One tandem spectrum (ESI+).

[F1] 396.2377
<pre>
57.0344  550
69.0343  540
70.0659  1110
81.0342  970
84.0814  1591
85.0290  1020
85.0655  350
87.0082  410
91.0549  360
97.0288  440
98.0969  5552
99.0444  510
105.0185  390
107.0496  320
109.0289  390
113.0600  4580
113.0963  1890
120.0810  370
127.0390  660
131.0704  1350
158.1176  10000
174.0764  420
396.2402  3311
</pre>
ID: Ion formula probably C21H34NO6+. Energy setting: 27.5.

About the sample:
Source given for the study: Citrus trifoliata
Mass spectrometer: Q Exactive
Title: Reference metabolome of Citrus trifoliata, several tissues, redundant spectra removed
